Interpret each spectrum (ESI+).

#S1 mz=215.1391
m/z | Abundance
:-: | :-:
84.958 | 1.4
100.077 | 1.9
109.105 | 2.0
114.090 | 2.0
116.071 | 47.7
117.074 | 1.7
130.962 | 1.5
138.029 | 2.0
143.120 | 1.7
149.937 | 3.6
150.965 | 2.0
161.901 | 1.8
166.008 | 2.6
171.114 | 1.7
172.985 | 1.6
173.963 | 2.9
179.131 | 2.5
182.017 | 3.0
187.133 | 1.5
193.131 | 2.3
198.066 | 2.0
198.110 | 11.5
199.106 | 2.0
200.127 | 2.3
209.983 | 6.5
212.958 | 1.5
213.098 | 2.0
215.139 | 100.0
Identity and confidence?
Ion formula probably C10H19N2O3+. It comes off at 86 s.
Fragment ions: m/z 116.071 C5H10NO2+ loss of C5H9NO; m/z 215.139 precursor

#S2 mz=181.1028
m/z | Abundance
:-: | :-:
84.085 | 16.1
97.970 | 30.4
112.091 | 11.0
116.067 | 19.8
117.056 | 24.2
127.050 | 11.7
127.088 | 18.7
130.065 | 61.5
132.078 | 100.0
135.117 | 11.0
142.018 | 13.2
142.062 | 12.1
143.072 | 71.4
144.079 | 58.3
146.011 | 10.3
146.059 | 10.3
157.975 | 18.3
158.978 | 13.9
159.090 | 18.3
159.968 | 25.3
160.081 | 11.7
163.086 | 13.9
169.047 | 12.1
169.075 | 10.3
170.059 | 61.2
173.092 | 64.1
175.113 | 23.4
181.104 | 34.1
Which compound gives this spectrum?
Small ions: 135.117 C10H15+. It comes off at 93 s.

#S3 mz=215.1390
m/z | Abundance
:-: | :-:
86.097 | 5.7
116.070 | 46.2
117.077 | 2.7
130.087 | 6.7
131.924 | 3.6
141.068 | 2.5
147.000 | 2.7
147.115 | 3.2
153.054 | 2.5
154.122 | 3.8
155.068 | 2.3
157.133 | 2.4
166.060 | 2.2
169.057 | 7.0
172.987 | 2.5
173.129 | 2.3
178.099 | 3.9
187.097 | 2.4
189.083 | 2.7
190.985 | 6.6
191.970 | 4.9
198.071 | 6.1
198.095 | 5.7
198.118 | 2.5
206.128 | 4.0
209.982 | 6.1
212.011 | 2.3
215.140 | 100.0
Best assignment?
Ion formula probably C10H19N2O3+. It comes off at 89 s.

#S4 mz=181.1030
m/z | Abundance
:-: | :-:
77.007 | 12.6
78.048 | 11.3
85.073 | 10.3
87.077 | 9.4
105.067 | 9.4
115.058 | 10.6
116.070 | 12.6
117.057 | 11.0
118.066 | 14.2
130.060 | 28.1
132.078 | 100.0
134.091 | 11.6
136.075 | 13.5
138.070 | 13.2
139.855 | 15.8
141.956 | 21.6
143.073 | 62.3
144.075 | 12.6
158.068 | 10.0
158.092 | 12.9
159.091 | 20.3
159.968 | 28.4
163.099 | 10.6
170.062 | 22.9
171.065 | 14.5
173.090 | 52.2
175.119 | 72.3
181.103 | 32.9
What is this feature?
Unknown. It comes off at 91 s.

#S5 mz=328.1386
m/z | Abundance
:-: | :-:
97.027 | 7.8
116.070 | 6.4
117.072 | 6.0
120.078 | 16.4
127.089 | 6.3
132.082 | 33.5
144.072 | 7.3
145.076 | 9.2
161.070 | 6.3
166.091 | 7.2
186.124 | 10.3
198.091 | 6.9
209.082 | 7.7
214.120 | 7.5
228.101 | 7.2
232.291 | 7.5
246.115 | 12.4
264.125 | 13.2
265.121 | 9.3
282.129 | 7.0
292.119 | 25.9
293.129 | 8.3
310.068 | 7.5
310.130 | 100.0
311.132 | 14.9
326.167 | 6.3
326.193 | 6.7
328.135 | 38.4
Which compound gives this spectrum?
Composition C15H22NO7+; not identified further. It comes off at 92 s.

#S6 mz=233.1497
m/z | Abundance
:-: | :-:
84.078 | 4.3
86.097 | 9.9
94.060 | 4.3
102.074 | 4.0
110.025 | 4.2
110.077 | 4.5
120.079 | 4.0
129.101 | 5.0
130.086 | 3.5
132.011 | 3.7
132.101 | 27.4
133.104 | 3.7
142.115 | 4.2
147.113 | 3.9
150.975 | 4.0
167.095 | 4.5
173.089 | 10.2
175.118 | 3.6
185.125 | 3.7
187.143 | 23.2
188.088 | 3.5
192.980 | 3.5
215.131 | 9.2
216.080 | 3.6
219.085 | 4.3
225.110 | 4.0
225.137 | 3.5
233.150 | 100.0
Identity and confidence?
Ion formula probably C10H21N2O4+. It comes off at 90 s.

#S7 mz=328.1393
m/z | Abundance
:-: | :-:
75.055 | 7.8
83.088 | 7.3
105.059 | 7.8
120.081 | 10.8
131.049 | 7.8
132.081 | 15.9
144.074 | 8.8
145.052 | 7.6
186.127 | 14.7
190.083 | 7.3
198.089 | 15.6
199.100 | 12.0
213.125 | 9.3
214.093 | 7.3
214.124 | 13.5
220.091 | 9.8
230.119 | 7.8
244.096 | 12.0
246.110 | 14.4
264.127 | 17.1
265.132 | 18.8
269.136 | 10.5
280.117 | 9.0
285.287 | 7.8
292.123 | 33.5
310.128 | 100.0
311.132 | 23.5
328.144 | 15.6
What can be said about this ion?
Composition C15H22NO7+; not identified further. A better scan would help confirm this. It comes off at 89 s.

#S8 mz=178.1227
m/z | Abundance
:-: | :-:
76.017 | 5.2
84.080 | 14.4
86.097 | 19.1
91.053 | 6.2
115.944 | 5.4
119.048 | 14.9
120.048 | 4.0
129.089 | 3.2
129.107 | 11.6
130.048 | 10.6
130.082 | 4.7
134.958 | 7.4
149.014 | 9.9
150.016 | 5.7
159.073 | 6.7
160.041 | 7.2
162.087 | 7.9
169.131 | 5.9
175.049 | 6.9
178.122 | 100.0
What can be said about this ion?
Composition C11H16NO+; not identified further. A better scan would help confirm this. It comes off at 92 s.

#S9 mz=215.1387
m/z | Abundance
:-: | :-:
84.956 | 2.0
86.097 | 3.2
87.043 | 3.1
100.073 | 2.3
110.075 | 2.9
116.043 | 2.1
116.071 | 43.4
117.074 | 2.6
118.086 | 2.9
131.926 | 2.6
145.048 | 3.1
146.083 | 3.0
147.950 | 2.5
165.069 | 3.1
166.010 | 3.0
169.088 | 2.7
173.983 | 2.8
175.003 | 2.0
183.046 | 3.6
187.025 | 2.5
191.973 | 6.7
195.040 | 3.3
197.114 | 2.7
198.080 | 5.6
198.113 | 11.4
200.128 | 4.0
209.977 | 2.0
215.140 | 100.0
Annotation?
Likely formula C10H18N2O3 ([M+H]+, ion C10H19N2O3+). It comes off at 88 s.
Fragment ions: m/z 86.097 C5H12N+; m/z 87.043 C4H7O2+; m/z 116.071 C5H10NO2+ loss of C5H9NO; m/z 118.086 C5H12NO2+ loss of C5H7NO; m/z 198.113 C10H16NO3+ loss of NH3; m/z 215.140 precursor

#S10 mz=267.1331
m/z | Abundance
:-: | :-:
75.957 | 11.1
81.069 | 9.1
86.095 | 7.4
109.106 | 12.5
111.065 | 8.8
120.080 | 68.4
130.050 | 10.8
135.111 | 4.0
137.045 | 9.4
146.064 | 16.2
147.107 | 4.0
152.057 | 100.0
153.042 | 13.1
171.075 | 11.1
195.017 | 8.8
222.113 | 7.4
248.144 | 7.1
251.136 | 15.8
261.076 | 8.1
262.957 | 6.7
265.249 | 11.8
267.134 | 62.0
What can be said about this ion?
Likely formula C13H18N2O4 ([M+H]+, ion C13H19N2O4+). A better scan would help confirm this. It comes off at 85 s.
Fragment ions: m/z 86.095 C5H12N+; m/z 120.080 C8H10N+; m/z 130.050 C5H8NO3+; m/z 152.057 C7H8N2O2+•; m/z 153.042 C7H7NO3+•; m/z 267.134 precursor

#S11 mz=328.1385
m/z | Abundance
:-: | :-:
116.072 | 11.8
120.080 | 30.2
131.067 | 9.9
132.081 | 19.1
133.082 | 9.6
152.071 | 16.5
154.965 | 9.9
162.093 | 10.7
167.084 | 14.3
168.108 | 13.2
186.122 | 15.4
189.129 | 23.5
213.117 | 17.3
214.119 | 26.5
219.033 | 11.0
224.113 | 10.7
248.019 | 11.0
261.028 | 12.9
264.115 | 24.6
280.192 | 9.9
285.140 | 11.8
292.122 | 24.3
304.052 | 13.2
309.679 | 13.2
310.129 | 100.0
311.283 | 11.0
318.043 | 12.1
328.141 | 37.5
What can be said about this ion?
Ion formula probably C15H22NO7+. It comes off at 87 s.

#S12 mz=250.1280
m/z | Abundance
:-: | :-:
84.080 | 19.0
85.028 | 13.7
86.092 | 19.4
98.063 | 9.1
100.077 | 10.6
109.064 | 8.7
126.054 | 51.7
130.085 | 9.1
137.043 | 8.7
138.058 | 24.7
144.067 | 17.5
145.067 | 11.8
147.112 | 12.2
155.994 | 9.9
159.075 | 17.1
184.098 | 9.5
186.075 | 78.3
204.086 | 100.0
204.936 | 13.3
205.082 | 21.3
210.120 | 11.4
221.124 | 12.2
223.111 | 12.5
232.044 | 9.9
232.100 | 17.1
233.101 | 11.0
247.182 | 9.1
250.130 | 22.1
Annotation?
Likely formula C10H19NO6 ([M+H]+, ion C10H20NO6+). It comes off at 92 s.
Fragment ions: m/z 84.080 C5H10N+; m/z 85.028 C4H5O2+; m/z 109.064 C7H9O+; m/z 126.054 C6H8NO2+; m/z 130.085 C6H12NO2+; m/z 186.075 C8H12NO4+ loss of C2H8O2; m/z 204.086 C8H14NO5+ loss of C2H6O; m/z 233.101 C10H17O6+ loss of NH3; m/z 250.130 precursor
Chance of each structure for C10H19NO6 [M+H]+: CCOC1OC(CO)C(O)C(O)C1NC(C)=O: 0.21; COC1OC(CO)C(O)C(OC)C1NC(C)=O: 0.17; not listed: 0.62

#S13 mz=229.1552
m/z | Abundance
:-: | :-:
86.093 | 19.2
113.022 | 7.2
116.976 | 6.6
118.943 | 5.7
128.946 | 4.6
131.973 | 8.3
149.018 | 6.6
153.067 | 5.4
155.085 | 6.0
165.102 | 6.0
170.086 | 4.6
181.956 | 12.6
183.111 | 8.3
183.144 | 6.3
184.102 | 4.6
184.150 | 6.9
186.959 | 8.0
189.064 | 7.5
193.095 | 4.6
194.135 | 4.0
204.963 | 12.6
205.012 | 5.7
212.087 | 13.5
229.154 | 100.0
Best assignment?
Ion formula probably C11H21N2O3+. A better scan would help confirm this. It comes off at 87 s.

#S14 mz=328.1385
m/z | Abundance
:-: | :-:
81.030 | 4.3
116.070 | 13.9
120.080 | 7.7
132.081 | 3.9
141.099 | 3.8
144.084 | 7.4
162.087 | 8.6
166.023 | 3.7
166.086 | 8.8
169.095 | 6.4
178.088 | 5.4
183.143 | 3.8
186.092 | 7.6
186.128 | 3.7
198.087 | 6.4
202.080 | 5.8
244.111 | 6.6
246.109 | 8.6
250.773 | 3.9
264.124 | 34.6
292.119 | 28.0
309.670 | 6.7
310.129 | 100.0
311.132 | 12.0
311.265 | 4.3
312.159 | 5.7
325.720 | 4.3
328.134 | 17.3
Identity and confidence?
Likely formula C15H21NO7 ([M+H]+, ion C15H22NO7+). It comes off at 91 s.
Fragment ions: m/z 116.070 C5H10NO2+; m/z 120.080 C8H10N+; m/z 166.086 C9H12NO2+; m/z 186.092 C12H12NO+; m/z 310.129 C15H20NO6+ loss of H2O

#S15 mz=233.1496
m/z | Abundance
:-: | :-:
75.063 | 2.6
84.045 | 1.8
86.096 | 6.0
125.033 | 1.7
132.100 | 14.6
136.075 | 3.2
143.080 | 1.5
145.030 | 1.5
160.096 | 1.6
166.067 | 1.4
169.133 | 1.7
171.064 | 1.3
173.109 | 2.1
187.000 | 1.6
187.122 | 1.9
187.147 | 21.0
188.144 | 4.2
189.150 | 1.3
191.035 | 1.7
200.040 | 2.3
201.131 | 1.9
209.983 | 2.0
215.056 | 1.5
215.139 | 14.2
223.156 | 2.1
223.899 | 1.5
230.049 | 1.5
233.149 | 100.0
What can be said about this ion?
Likely formula C10H20N2O4 ([M+H]+, ion C10H21N2O4+). It comes off at 88 s.

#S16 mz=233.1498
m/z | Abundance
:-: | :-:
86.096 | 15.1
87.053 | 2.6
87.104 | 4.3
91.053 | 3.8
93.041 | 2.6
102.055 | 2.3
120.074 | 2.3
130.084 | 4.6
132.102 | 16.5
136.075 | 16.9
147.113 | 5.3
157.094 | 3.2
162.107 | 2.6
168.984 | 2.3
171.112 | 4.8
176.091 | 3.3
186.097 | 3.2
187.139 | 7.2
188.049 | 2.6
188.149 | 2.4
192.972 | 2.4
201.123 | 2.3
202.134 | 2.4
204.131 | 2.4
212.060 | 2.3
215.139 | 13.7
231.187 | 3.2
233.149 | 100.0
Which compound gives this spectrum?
Ion formula probably C10H21N2O4+. Likely class: Carboxylic acids and derivatives. It comes off at 93 s.
Fragment ions: m/z 86.096 C5H12N+; m/z 102.055 C4H8NO2+; m/z 132.102 C6H14NO2+; m/z 136.075 C8H10NO+ loss of C2H11NO3; m/z 147.113 C6H15N2O2+ loss of C4H6O2; m/z 171.112 C8H15N2O2+ loss of C2H6O2; m/z 176.091 C7H14NO4+ loss of C3H7N; m/z 201.123 C9H17N2O3+ loss of CH4O; m/z 215.139 C10H19N2O3+ loss of H2O; m/z 233.149 precursor

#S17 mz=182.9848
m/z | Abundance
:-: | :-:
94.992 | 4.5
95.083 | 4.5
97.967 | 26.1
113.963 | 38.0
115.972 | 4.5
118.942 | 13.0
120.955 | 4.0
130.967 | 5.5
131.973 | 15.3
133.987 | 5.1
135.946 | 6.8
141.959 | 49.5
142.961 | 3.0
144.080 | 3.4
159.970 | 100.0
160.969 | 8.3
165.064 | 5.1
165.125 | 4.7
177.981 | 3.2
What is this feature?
Likely inorganic or metal-containing ion. It comes off at 86 s.

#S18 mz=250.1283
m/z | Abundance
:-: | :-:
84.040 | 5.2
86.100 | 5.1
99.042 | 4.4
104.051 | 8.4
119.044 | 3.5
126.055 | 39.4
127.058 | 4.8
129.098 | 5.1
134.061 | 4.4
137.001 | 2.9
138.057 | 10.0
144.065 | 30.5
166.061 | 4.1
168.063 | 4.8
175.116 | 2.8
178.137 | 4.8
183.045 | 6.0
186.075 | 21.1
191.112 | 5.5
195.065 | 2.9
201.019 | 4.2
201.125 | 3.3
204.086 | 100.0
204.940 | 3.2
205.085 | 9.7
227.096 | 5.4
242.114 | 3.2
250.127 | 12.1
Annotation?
Tentatively CCOC1OC(CO)C(O)C(O)C1NC(C)=O (C10H19NO6, [M+H]+). Likely class: Organooxygen compounds. A better scan would help confirm this. It comes off at 89 s.
Fragment ions: m/z 126.055 C6H8NO2+; m/z 144.065 C6H10NO3+; m/z 204.086 C8H14NO5+ loss of C2H6O; m/z 250.127 precursor
Chance of each structure for C10H19NO6 [M+H]+: CCOC1OC(CO)C(O)C(O)C1NC(C)=O: 0.61; COC1OC(CO)C(O)C(OC)C1NC(C)=O: 0.03; not listed: 0.36

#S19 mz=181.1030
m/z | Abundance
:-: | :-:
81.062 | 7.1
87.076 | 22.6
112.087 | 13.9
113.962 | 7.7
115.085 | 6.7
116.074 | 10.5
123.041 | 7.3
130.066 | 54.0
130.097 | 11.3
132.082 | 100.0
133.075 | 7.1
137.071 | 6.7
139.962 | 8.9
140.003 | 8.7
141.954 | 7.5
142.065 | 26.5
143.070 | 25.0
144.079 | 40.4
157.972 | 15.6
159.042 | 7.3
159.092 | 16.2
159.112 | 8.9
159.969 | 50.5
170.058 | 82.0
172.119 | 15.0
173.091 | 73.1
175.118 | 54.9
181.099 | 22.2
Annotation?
Not annotated. It comes off at 92 s.

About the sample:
Source: Mus musculus
Acquired on: maXis
Preparation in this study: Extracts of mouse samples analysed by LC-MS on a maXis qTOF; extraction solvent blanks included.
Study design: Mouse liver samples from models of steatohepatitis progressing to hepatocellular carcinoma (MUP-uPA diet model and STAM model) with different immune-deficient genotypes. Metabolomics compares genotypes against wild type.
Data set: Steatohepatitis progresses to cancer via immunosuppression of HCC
Tags: HCC, NAFLD, NASH
